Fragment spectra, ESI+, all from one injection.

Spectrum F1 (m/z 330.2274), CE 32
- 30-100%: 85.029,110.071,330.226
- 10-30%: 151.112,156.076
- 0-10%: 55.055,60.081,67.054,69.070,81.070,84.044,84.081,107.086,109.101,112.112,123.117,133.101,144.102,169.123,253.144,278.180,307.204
Likely formula C17H31NO5 ([M+H]+, ion C17H32NO5+). Class: Fatty Acyls. The spectrum may be mixed. Retention 7.9 min.
Fragment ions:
  60.081 C3H10N+
  67.054 C5H7+
  81.070 C6H9+
  84.081 C5H10N+
  85.029 C4H5O2+
  107.086 C8H11+
  109.101 C8H13+
  112.112 C7H14N+
  123.117 C9H15+
  133.101 C10H13+
  144.102 C7H14NO2+
  151.112 C10H15O+
  169.123 C10H17O2+
  253.144 C14H21O4+
  330.226 C17H32NO5+ precursor

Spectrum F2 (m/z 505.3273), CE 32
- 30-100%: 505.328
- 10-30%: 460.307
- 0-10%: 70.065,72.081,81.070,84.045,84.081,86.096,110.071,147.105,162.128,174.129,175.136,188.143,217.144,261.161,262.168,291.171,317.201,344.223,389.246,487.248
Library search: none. Formula: undetermined. Neutral losses: CH3NO to 460.307. Low-mass fragments fit 162.128 C11H16N+, 110.071 C5H8N3+, 86.096 C5H12N+, 84.081 C5H10N+, 84.045 C4H6NO+, 81.070 C6H9+, 72.081 C4H10N+, 70.065 C4H8N+. Often a marker: 110.071 (histidine immonium), 84.081 (lysine or pipecolate immonium), 84.045 (glutamate or glutamine fragment); isomers are possible. Retention 7.9 min.

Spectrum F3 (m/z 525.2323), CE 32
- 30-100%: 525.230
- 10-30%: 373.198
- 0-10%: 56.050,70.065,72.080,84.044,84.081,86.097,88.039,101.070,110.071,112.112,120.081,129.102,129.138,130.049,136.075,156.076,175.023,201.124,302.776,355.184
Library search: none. Candidate ion formulas, none certain: C25H34N4NaO7+ (90% of fragment height). Low-mass fragments fit 120.081 C8H10N+, 110.071 C5H8N3+, 88.039 C3H6NO2+, 86.097 C5H12N+, 84.081 C5H10N+, 84.044 C4H6NO+, 72.080 C4H10N+, 70.065 C4H8N+. Often a marker: 110.071 (histidine immonium), 86.097 (leucine or isoleucine immonium), 84.081 (lysine or pipecolate immonium); isomers are possible. Retention 7.9 min.

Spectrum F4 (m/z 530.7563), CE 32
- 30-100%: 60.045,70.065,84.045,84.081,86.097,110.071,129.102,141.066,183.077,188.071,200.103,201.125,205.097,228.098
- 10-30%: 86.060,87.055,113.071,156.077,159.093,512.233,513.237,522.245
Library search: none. Formula: undetermined. Low-mass fragments fit 156.077 C6H10N3O2+, 141.066 C6H9N2O2+, 113.071 C5H9N2O+, 110.071 C5H8N3+, 87.055 C3H7N2O+, 86.097 C5H12N+, 86.060 C4H8NO+, 84.081 C5H10N+, 84.045 C4H6NO+, 70.065 C4H8N+, 60.045 C2H6NO+. Often a marker: 110.071 (histidine immonium), 86.097 (leucine or isoleucine immonium), 84.081 (lysine or pipecolate immonium); isomers are possible. Retention 7.8 min.

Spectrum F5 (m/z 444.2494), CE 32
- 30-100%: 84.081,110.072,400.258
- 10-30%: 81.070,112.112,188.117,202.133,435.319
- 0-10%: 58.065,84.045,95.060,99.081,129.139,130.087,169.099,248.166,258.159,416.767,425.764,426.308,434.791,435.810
Ion formula C24H34N3O5+; adduct and structure open. This ion alone may not settle the call. The spectrum may be mixed. Retention 7.9 min.

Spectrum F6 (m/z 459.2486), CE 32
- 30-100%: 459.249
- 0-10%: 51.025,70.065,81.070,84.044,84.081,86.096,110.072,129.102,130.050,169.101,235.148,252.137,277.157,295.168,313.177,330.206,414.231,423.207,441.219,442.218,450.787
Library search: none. Formula: undetermined. Neutral losses: C5H7NO3 to 330.206. Low-mass fragments fit 169.101 C13H13+, 130.050 C5H8NO3+, 129.102 C6H13N2O+, 86.096 C5H12N+, 84.081 C5H10N+, 84.044 C4H6NO+, 81.070 C6H9+. Often a marker: 86.096 (leucine or isoleucine immonium), 84.081 (lysine or pipecolate immonium), 84.044 (glutamate or glutamine fragment); isomers are possible. Retention 7.7 min.

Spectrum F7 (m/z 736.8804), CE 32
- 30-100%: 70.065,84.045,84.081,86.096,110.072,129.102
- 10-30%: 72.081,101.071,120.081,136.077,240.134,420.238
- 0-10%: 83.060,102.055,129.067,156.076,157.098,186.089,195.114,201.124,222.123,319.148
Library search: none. Formula: undetermined. Low-mass fragments fit 157.098 C7H13N2O2+, 156.076 C6H10N3O2+, 129.102 C6H13N2O+, 120.081 C8H10N+, 110.072 C5H8N3+, 102.055 C4H8NO2+, 101.071 C4H9N2O+, 86.096 C5H12N+, 84.081 C5H10N+, 84.045 C4H6NO+, 83.060 C4H7N2+, 72.081 C4H10N+, 70.065 C4H8N+. Often a marker: 110.072 (histidine immonium), 86.096 (leucine or isoleucine immonium), 84.081 (lysine or pipecolate immonium); isomers are possible. The spectrum may be mixed. Retention 7.8 min.

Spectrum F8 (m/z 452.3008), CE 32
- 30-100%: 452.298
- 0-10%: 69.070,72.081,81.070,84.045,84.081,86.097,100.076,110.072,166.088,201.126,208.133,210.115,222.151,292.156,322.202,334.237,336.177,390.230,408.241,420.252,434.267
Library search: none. Formula: undetermined. Low-mass fragments fit 100.076 C5H10NO+, 86.097 C5H12N+, 84.081 C5H10N+, 84.045 C4H6NO+, 81.070 C6H9+, 72.081 C4H10N+, 69.070 C5H9+. Often a marker: 86.097 (leucine or isoleucine immonium), 84.081 (lysine or pipecolate immonium); isomers are possible. Retention 7.9 min.

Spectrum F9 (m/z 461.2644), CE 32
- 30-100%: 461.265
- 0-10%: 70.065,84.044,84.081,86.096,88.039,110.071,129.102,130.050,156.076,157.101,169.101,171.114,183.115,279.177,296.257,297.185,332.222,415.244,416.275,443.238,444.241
Tentative composition C25H37N2O6+. This ion alone may not settle the call. Retention 7.9 min.
Fragment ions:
  70.065 C4H8N+
  84.044 C4H6NO+
  84.081 C5H10N+
  86.096 C5H12N+
  88.039 C3H6NO2+
  129.102 C6H13N2O+
  130.050 C5H8NO3+
  157.101 C12H13+
  169.101 C13H13+
  297.185 C20H25O2+
  332.222 C20H30NO3+
  461.265 C25H37N2O6+ precursor

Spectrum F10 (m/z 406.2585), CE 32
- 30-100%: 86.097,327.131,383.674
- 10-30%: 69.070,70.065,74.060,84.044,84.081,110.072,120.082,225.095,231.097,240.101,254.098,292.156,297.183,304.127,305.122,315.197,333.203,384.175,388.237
Tentative composition C23H36NO5+. This ion alone may not settle the call. The spectrum may be mixed. Retention 7.8 min.

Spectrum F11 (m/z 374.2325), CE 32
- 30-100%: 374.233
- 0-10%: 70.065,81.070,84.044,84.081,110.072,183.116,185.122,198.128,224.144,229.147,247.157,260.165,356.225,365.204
Tentative composition C22H32NO4+. Retention 7.8 min.
Fragment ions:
  70.065 C4H8N+
  81.070 C6H9+
  84.044 C4H6NO+
  84.081 C5H10N+
  183.116 C14H15+
  198.128 C14H16N+
  224.144 C16H18N+
  229.147 C15H19NO+•
  247.157 C15H21NO2+•
  260.165 C16H22NO2+
  374.233 C22H32NO4+ precursor

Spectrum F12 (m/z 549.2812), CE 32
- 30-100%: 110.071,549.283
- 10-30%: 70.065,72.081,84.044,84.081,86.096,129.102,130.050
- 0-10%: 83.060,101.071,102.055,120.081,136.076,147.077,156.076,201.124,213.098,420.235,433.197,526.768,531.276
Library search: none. Formula: undetermined. Low-mass fragments fit 147.077 C5H11N2O3+, 136.076 C8H10NO+, 130.050 C5H8NO3+, 129.102 C6H13N2O+, 120.081 C8H10N+, 110.071 C5H8N3+, 102.055 C4H8NO2+, 101.071 C4H9N2O+, 86.096 C5H12N+, 84.081 C5H10N+, 84.044 C4H6NO+, 83.060 C4H7N2+, 72.081 C4H10N+, 70.065 C4H8N+. Often a marker: 110.071 (histidine immonium), 86.096 (leucine or isoleucine immonium), 84.081 (lysine or pipecolate immonium); isomers are possible. Retention 7.7 min.

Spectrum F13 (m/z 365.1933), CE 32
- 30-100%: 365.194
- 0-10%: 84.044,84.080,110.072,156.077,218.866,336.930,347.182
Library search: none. Candidate ion formulas, none certain: C16H25N6O4+ (77% of fragment height). If right, neutral C16H24N6O4, [M+H]+. If C16H25N6O4+: assigned ions: 347.182 C16H23N6O3+, 156.077 C6H10N3O2+, 110.072 C5H8N3+, 84.080 C5H10N+, 84.044 C4H6NO+. Neutral losses: H2O to 347.182. Retention 7.9 min.

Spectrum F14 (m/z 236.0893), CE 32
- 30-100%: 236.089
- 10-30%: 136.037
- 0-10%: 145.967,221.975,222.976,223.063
Tentative composition C10H15NNaO4+. Retention 7.7 min.
Fragment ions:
  136.037 C5H7NNaO2+
  236.089 C10H15NNaO4+ precursor

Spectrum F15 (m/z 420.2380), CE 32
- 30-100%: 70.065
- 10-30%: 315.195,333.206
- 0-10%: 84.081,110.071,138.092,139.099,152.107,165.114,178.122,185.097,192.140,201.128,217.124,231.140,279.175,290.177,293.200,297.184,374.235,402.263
Tentative composition C23H34NO6+. The spectrum may be mixed. Retention 7.9 min.
Fragment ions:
  70.065 C4H8N+
  152.107 C9H14NO+
  178.122 C11H16NO+
  315.195 C20H27O3+
  333.206 C20H29O4+

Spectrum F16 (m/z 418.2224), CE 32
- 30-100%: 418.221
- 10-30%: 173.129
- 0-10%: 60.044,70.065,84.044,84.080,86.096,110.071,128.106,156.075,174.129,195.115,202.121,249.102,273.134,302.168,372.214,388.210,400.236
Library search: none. Formula: undetermined. Low-mass fragments fit 173.129 C8H17N2O2+, 84.080 C5H10N+, 84.044 C4H6NO+, 70.065 C4H8N+. Often a marker: 84.080 (lysine or pipecolate immonium), 84.044 (glutamate or glutamine fragment), 70.065 (proline immonium); isomers are possible. Retention 7.7 min.

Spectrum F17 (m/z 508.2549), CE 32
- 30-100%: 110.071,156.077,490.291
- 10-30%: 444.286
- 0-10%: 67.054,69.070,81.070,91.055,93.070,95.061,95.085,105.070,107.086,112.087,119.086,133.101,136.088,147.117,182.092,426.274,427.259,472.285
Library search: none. Formula: undetermined. Low-mass fragments fit 156.077 C6H10N3O2+, 110.071 C5H8N3+. Often a marker: 110.071 (histidine immonium); isomers are possible. The spectrum may be mixed. Retention 7.6 min.

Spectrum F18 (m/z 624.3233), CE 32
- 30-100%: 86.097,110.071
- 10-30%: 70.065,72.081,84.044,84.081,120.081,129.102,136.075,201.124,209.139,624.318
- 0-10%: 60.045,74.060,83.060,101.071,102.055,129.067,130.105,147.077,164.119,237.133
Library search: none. Candidate ion formulas, none certain: C29H46N5O10+ (94% of fragment height). Low-mass fragments fit 129.102 C6H13N2O+, 120.081 C8H10N+, 110.071 C5H8N3+, 102.055 C4H8NO2+, 101.071 C4H9N2O+, 86.097 C5H12N+, 84.081 C5H10N+, 84.044 C4H6NO+, 83.060 C4H7N2+, 74.060 C3H8NO+, 72.081 C4H10N+, 70.065 C4H8N+, 60.045 C2H6NO+. Often a marker: 120.081 (phenylalanine immonium), 110.071 (histidine immonium), 86.097 (leucine or isoleucine immonium); isomers are possible. The spectrum may be mixed. Retention 7.8 min.

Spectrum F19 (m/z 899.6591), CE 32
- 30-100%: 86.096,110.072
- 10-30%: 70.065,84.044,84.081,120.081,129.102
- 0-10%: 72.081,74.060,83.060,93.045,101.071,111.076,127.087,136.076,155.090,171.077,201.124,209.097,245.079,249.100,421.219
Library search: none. Formula: undetermined. Low-mass fragments fit 136.076 C8H10NO+, 129.102 C6H13N2O+, 120.081 C8H10N+, 110.072 C5H8N3+, 101.071 C4H9N2O+, 86.096 C5H12N+, 84.081 C5H10N+, 84.044 C4H6NO+, 83.060 C4H7N2+, 72.081 C4H10N+, 70.065 C4H8N+. Often a marker: 110.072 (histidine immonium), 86.096 (leucine or isoleucine immonium), 70.065 (proline immonium); isomers are possible. The spectrum may be mixed. Retention 7.8 min.

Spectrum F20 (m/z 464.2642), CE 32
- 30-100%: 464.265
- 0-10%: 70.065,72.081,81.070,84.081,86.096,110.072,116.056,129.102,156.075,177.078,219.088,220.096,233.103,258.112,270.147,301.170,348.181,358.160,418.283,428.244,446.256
Tentative composition C25H38NO7+. Retention 7.6 min.

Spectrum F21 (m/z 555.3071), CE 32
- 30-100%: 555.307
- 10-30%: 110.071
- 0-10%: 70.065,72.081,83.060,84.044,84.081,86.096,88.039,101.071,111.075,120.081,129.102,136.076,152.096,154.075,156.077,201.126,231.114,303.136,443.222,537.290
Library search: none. Formula: undetermined. Low-mass fragments fit 156.077 C6H10N3O2+, 136.076 C8H10NO+, 129.102 C6H13N2O+, 120.081 C8H10N+, 110.071 C5H8N3+, 101.071 C4H9N2O+, 88.039 C3H6NO2+, 86.096 C5H12N+, 84.081 C5H10N+, 84.044 C4H6NO+, 83.060 C4H7N2+, 72.081 C4H10N+, 70.065 C4H8N+. Often a marker: 136.076 (tyrosine immonium), 120.081 (phenylalanine immonium), 110.071 (histidine immonium); isomers are possible. The spectrum may be mixed. Retention 7.7 min.

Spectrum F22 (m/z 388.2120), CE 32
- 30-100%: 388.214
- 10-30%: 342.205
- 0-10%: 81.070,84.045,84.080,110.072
Tentative composition C22H30NO5+. Retention 7.7 min.
Fragment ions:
  81.070 C6H9+
  84.045 C4H6NO+
  84.080 C5H10N+
  342.205 C21H28NO3+
  388.214 C22H30NO5+ precursor

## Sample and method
Species: Homo sapiens
Instrument: Thermo Q Exactive HF-X Orbitrap
Birth outcome: Not-live birth
Material: seminal plasma
Clinical group: low semen quality
This injection: seminal quality: LSQ
Dataset: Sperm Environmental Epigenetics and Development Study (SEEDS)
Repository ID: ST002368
